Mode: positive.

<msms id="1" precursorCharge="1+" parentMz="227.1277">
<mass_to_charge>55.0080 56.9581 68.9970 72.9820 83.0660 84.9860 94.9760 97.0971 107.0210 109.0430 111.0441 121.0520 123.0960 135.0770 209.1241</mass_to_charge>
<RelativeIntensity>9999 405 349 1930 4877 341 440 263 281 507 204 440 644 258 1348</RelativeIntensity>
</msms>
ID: Composition C12H19O4+; not identified further. This scan alone may not settle the call. Much of the strong signal is not assigned to this ion. Elutes at 170 s.

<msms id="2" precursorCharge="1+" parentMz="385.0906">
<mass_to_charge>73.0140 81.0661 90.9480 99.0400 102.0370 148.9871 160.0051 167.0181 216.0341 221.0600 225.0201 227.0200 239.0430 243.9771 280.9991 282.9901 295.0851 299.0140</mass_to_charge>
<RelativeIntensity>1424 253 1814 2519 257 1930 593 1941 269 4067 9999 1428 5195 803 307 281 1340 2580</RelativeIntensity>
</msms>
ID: Likely siloxane background ion. This scan alone may not settle the call. Confidence 0.93. Elutes at 168 s.

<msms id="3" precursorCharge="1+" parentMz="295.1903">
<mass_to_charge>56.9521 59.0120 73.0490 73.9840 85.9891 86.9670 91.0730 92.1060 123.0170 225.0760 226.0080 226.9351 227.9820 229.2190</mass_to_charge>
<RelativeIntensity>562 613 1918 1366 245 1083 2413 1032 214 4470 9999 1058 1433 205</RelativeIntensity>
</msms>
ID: Likely siloxane background ion. This scan alone may not settle the call. Confidence 0.93. Elutes at 169 s.

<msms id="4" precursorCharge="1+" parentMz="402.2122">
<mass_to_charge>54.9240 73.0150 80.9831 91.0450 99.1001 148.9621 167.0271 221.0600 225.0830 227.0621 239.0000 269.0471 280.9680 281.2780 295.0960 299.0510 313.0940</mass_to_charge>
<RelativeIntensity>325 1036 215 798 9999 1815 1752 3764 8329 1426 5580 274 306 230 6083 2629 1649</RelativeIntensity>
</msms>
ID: Likely siloxane background ion. This scan alone may not settle the call. Confidence 0.93. Elutes at 170 s.

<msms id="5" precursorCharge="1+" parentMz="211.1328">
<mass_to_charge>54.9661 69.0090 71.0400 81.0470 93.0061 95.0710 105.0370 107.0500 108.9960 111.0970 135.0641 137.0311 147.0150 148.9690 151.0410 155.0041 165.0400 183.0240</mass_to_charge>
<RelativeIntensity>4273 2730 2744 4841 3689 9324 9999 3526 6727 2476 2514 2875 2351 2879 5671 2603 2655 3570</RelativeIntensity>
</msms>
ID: Unknown. Elutes at 170 s.

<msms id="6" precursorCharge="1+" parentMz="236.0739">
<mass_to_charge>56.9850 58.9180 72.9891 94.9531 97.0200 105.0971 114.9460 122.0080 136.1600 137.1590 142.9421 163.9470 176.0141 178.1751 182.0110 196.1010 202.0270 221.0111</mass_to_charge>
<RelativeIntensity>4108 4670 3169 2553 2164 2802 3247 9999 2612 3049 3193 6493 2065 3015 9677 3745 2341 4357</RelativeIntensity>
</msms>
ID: Composition C12H14NO2S+; not identified further. This scan alone may not settle the call. Much of the strong signal is not assigned to this ion. Elutes at 169 s.

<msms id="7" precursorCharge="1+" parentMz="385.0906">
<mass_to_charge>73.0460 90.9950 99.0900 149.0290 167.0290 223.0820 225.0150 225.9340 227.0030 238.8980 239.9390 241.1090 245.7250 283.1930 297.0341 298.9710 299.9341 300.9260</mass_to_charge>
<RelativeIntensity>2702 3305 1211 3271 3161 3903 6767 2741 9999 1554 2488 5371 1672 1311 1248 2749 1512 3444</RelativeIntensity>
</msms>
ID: Likely siloxane background ion. This scan alone may not settle the call. Confidence 0.93. Elutes at 170 s.

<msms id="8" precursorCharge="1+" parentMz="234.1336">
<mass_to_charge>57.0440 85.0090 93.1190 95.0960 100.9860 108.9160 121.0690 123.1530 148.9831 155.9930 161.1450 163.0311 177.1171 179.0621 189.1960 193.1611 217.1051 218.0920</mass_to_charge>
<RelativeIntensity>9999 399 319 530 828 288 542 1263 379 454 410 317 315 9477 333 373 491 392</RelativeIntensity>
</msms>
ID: Tentative composition C10H20NO5+. This scan alone may not settle the call. Much of the strong signal is not assigned to this ion. Elutes at 169 s.

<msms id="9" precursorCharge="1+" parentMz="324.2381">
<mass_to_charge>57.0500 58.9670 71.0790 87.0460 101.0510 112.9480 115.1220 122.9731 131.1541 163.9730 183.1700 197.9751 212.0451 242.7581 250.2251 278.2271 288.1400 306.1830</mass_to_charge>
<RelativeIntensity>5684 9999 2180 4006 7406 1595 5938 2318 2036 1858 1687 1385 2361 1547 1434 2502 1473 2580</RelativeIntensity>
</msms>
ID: Unknown. Elutes at 170 s.

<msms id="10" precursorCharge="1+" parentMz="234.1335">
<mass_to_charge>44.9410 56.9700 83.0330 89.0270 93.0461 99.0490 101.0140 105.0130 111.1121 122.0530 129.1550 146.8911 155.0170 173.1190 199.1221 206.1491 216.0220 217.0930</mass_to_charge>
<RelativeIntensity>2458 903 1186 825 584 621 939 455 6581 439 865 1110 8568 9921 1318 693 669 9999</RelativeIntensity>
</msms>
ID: Tentative composition C10H20NO5+. Much of the strong signal is not assigned to this ion. Elutes at 168 s.

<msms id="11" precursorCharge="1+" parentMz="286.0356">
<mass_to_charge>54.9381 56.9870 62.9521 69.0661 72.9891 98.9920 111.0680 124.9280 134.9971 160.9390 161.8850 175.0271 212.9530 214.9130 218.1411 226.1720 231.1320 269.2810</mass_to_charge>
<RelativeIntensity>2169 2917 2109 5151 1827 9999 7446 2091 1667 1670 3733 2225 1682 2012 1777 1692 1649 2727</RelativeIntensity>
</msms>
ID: No annotation. Elutes at 167 s.

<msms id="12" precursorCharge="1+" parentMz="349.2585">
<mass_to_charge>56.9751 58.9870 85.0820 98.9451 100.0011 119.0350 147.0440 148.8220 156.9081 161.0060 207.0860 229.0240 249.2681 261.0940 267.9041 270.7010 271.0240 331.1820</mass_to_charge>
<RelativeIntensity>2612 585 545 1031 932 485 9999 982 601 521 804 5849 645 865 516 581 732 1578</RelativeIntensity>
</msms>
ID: Tentative composition C18H37O6+. Elutes at 170 s.

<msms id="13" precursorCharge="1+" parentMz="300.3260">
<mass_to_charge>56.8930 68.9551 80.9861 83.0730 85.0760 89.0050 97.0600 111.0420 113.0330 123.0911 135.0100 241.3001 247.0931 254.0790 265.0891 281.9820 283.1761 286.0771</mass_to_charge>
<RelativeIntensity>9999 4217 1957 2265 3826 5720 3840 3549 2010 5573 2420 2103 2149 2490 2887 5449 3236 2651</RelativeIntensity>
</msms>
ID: No confident match or formula. Elutes at 170 s.

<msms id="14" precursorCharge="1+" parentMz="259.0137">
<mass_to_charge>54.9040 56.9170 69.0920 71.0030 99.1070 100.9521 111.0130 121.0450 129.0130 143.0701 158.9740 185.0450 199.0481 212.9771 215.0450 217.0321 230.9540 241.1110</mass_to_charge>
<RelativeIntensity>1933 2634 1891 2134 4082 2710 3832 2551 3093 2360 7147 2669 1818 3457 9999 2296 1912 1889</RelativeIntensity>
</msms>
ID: Not annotated. Elutes at 169 s.

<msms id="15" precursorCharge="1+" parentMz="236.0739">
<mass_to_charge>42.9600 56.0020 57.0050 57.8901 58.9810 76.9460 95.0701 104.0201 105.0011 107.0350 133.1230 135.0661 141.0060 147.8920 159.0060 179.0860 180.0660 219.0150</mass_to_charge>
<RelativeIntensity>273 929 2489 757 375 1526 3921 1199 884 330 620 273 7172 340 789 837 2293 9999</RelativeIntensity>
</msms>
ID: Composition C12H14NO2S+; not identified further. This scan alone may not settle the call. Much of the strong signal is not assigned to this ion. Elutes at 167 s.

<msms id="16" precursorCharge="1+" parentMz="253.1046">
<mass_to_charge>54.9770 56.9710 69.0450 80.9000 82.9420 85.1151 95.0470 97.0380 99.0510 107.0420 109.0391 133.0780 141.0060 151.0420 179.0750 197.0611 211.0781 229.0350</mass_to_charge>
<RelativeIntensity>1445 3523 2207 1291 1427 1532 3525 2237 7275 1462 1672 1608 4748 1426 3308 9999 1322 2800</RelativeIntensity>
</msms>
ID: No confident match or formula. Elutes at 169 s.

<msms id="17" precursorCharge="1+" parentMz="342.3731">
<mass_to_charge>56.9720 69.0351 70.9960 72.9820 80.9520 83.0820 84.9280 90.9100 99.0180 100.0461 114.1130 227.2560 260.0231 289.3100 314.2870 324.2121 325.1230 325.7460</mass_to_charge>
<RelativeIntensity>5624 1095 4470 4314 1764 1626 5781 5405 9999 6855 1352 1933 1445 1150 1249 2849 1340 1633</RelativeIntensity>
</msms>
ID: No confident match or formula. Elutes at 170 s.

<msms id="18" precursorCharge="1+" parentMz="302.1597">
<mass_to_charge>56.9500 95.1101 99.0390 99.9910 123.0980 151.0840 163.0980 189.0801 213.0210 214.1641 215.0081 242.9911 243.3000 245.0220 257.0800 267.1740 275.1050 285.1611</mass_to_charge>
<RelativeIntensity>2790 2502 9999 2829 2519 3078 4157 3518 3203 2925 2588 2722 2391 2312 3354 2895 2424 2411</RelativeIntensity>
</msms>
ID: Composition C14H24NO6+; not identified further. This scan alone may not settle the call. Much of the strong signal is not assigned to this ion. Elutes at 168 s.

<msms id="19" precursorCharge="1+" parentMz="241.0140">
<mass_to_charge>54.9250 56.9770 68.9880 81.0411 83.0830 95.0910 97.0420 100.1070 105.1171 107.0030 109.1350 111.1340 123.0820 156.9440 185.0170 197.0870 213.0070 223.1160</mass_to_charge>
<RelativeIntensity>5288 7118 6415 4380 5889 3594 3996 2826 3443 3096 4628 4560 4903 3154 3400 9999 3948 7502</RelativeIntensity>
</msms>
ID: Unassigned. Elutes at 170 s.

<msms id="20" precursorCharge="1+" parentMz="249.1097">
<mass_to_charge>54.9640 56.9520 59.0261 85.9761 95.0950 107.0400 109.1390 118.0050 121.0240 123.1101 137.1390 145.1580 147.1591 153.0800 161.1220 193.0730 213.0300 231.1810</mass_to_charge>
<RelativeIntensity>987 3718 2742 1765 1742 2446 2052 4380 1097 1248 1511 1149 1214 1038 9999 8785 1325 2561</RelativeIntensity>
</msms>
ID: Tentative composition C12H18NaO4+. This scan alone may not settle the call. Much of the strong signal is not assigned to this ion. Elutes at 169 s.

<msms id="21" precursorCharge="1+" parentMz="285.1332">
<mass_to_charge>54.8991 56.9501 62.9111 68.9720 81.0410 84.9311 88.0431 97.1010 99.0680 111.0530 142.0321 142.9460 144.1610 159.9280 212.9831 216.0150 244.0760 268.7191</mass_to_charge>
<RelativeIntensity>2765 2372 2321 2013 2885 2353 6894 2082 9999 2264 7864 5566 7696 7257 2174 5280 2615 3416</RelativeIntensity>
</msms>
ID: Not annotated. Elutes at 169 s.

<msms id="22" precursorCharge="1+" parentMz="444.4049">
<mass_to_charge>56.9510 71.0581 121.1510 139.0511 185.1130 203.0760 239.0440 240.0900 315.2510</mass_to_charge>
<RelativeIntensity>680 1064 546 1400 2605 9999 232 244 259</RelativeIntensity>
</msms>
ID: Tentative composition C26H54NO4+. This scan alone may not settle the call. Much of the strong signal is not assigned to this ion. Elutes at 170 s.

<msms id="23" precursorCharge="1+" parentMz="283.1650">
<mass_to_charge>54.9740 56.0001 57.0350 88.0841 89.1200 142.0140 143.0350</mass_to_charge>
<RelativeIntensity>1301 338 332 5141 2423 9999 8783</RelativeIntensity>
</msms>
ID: Tentative composition C14H23N2O4+. This scan alone may not settle the call. Elutes at 168 s.

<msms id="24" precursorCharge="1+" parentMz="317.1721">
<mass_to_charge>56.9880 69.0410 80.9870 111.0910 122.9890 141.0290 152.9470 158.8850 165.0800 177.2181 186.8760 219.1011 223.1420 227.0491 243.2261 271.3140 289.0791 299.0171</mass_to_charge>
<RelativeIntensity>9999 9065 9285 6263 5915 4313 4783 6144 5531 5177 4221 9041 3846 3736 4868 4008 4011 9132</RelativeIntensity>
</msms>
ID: No annotation. Elutes at 168 s.

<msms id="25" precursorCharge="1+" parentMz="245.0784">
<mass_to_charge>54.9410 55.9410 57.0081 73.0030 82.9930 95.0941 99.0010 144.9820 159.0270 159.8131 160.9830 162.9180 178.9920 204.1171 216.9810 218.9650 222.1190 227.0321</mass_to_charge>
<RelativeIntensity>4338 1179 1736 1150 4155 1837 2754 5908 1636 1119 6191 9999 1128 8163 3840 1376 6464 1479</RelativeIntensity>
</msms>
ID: Tentative composition C12H14NaO4+. Much of the strong signal is not assigned to this ion. Elutes at 169 s.

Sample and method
Source: Homo sapiens
Acquired on: Orbitrap Eclipse
Study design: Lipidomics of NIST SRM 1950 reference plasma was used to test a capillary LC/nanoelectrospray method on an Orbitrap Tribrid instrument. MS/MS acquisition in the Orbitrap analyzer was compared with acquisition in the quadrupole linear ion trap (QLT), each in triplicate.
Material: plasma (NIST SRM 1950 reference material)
Method: MS/MS in quadrupole linear ion trap
Study: Maximizing MS/MS Acquisition for Lipidomics Using Capillary Separation and Orbitrap Tribrid Mass Spectrometer
